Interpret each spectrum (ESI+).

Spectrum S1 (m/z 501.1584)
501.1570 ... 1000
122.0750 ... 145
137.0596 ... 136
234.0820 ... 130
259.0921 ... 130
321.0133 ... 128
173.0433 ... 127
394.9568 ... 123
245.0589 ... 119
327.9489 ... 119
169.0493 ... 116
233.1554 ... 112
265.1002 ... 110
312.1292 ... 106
Best ion formula, uncertain: C20H30NaO13+. This ion alone may not settle the call. Retention 3.2 min.

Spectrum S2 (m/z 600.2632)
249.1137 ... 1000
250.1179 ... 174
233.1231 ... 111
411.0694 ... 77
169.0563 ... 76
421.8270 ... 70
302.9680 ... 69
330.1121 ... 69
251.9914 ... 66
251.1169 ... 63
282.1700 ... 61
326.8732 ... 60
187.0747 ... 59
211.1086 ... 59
Likely Lyoniresinol 9'-glucoside, COc1cc(C2c3c(cc(OC)c(O)c3OC)CC(CO)C2COC2OC(CO)C(O)C(O)C2O)cc(OC)c1O or a close isomer (C28H38O13, [M+NH4]+). Class: Lignan glycosides. (p = 0.89). Retention 3.5 min.
Candidates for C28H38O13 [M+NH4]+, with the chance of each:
  Lyoniresinol 9'-glucoside, COc1cc(C2c3c(cc(OC)c(O)c3OC)CC(CO)C2COC2OC(CO)C(O)C(O)C2O)cc(OC)c1O: 28%
  Lyoniresinol 9-glucoside, COc1cc(C2c3c(cc(OC)c(O)c3OC)CC(COC3OC(CO)C(O)C(O)C3O)C2CO)cc(OC)c1O: 11%
  COc1cc(C2c3c(cc(OC)c(OC)c3O)CC(COC3OC(CO)C(O)C(O)C3O)C2CO)cc(O)c1OC: 6%
  COc1cc(C2c3c(cc(OC)c(OC)c3O)CC(CO)C2COC2OC(CO)C(O)C(O)C2O)cc(OC)c1O: 5%
  COc1cc(C2c3cc(OC)c(O)c(OC)c3CC(CO)C2COC2OC(CO)C(O)C(O)C2O)cc(OC)c1O: 4%
  other: 46%
Fragment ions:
  187.0747 C12H11O2+
  249.1137 C14H17O4+
  282.1700 C15H24NO4+
  330.1121 C21H16NO3+

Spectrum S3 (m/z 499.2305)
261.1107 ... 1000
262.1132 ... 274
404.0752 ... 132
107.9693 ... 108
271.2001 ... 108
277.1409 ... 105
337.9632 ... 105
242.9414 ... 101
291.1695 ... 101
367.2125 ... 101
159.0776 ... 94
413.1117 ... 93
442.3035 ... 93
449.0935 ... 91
Best ion formula, uncertain: C26H36NaO8+. (p = 0.61). Retention 4.9 min.
Fragment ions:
  159.0776 C9H12NaO+
  277.1409 C14H22NaO4+
  367.2125 C20H31O6+

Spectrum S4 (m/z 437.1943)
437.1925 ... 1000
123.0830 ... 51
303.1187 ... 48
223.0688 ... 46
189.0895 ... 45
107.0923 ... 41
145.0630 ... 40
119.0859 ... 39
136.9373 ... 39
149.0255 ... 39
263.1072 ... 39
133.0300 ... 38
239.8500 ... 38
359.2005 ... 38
Best ion formula, uncertain: C24H30NaO6+. This scan alone may not settle the call. Retention 6.2 min.

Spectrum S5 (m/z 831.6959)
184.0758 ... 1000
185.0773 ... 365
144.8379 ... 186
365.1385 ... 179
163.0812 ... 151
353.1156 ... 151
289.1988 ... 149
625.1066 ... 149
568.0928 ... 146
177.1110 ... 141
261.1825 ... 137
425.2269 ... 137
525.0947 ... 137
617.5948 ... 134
Best ion formula, uncertain: C47H96N2O7P+. This scan alone may not settle the call. Retention 7.3 min.

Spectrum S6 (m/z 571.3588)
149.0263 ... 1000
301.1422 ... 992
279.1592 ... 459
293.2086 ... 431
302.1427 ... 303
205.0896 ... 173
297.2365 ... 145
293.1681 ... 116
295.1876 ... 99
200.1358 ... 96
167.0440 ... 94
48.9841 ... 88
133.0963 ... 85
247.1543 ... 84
Formula candidates: C30H55N2O4S2+ (90% of fragment height). Small ions: 133.0963 C5H13N2O2+. Retention 7.5 min.

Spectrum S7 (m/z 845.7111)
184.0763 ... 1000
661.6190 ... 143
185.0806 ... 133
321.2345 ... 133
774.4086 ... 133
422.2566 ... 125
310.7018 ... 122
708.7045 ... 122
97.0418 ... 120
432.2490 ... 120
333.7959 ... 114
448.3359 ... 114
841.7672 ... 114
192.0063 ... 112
A weak lead: PC O-40:2, C48H94NO7P, [M+NH4]+. (p = 0.58). Retention 9.2 min.
Fragment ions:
  184.0763 C12H10NO+
  192.0063 C5H7NO5P+
  432.2490 C21H39NO6P+
  661.6190 C46H79NO+•

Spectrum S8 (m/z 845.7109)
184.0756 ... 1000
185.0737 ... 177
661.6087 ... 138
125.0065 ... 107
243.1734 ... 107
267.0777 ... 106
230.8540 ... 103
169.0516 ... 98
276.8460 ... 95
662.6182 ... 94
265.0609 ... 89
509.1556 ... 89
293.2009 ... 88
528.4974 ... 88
A weak lead: PC O-40:2, C48H94NO7P, [M+NH4]+. (p = 0.61). Retention 9.2 min.
Fragment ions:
  184.0756 C12H10NO+
  243.1734 C17H23O+
  293.2009 C20H25N2+
  528.4974 C32H66NO4+
  662.6182 C39H85NO4P+

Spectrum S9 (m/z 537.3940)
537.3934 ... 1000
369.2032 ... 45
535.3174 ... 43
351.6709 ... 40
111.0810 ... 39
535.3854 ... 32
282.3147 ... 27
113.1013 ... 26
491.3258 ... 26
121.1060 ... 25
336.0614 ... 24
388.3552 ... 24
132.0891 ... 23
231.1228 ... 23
Best ion formula, uncertain: C35H53O4+. Retention 9.8 min.

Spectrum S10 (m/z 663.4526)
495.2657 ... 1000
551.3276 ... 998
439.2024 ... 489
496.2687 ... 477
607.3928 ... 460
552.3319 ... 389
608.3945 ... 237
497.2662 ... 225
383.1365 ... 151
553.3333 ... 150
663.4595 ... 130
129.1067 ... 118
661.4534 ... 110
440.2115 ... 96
[M+H]+ of C42H63O4P, probably Tris(2,4-di-tert-butylphenyl)phosphate, CC(C)(C)c1ccc(OP(=O)(Oc2ccc(C(C)(C)C)cc2C(C)(C)C)Oc2ccc(C(C)(C)C)cc2C(C)(C)C)c(C(C)(C)C)c1. Class: Organic phosphoric acids and derivatives. (p = 0.80). Retention 10.6 min.
Candidates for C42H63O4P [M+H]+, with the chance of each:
  Tris(2,4-di-tert-butylphenyl)phosphate, CC(C)(C)c1ccc(OP(=O)(Oc2ccc(C(C)(C)C)cc2C(C)(C)C)Oc2ccc(C(C)(C)C)cc2C(C)(C)C)c(C(C)(C)C)c1: 80%
  other: 20%
Fragment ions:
  439.2024 C26H32O4P+
  495.2657 C30H40O4P+
  551.3276 C34H48O4P+
  607.3928 C38H56O4P+ (loss of C4H8)

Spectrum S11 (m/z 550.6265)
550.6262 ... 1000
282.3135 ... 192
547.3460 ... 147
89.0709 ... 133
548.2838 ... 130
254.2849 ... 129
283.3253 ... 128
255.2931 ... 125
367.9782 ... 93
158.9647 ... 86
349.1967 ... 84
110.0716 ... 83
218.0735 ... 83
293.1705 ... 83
Best ion formula, uncertain: C38H80N+. Retention 11.7 min.

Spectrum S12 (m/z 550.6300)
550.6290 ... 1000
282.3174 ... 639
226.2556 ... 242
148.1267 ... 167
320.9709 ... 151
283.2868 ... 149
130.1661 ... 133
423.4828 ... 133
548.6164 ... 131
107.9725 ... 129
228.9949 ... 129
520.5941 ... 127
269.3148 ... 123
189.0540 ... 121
Best ion formula, uncertain: C38H80N+. This scan alone may not settle the call. Some main peaks are unassigned, so the spectrum may be mixed. Retention 12.7 min.

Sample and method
Source: Mus musculus
Mass spectrometer: maXis
Sample metadata: method: extraction ethanol-water (9:1); C18 positive ESI; genotype: germ free; health: healthy; extract: ethanol-water (9:1); sex: female
Data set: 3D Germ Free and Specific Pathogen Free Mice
